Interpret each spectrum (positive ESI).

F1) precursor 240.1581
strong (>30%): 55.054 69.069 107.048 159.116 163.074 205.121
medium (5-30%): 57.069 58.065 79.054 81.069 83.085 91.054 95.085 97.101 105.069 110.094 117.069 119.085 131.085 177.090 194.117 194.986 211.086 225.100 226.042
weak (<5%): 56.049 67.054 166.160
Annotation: [M+NH4]+ of C13H18O3; best candidate, uncertain: 2-Hydroxyibuprofen, CC(C(=O)O)c1ccc(CC(C)(C)O)cc1. (p = 0.58). tR 745 s.
Structure candidates for C13H18O3 [M+NH4]+, most likely first: 2-Hydroxyibuprofen, CC(C(=O)O)c1ccc(CC(C)(C)O)cc1 58%; 2-[4-(3-hydroxybutyl)phenyl]propanoic acid, CC(O)CCc1ccc(C(C)C(=O)O)cc1 4%; none of these 38%
Peak assignments: m/z 55.054 C4H7+; m/z 57.069 C4H9+; m/z 67.054 C5H7+; m/z 69.069 C5H9+; m/z 79.054 C6H7+; m/z 81.069 C6H9+; m/z 83.085 C6H11+; m/z 91.054 C7H7+; m/z 95.085 C7H11+; m/z 97.101 C7H13+; m/z 105.069 C8H9+; m/z 107.048 C7H7O+; m/z 117.069 C9H9+; m/z 119.085 C9H11+; m/z 131.085 C10H11+; m/z 159.116 C12H15+; m/z 163.074 C10H11O2+; m/z 177.090 C11H13O2+; m/z 194.117 C11H16NO2+; m/z 205.121 C13H17O2+

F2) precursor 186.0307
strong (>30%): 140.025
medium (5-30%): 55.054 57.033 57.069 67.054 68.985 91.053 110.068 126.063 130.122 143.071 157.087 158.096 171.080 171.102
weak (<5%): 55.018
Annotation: Ion C8H9ClNO2+, likely [M+H]+ of C8H8ClNO2; structure open. (p = 0.73). tR 740 s.
Peak assignments: m/z 55.018 C3H3O+; m/z 55.054 C4H7+; m/z 57.033 C3H5O+; m/z 67.054 C5H7+; m/z 91.053 C7H7+; m/z 140.025 C7H7ClN+

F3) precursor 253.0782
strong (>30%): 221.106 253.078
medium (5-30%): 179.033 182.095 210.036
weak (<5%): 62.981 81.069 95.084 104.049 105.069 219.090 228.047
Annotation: Ion C15H13N2S+, likely [M+H]+ of C15H12N2S; structure open. (p = 0.82). tR 741 s.
Peak assignments: m/z 104.049 C7H6N+; m/z 182.095 C13H12N+; m/z 210.036 C13H8NS+; m/z 221.106 C15H13N2+; m/z 253.078 C15H13N2S+ (precursor)

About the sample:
Source: Homo sapiens
Mass spectrometer: Orbitrap Fusion Lumos
Material: plasma (NIST SRM 1950)
Method: C18 HSS T3, positive mode
Extract: cold ethanol protein precipitation
Dataset: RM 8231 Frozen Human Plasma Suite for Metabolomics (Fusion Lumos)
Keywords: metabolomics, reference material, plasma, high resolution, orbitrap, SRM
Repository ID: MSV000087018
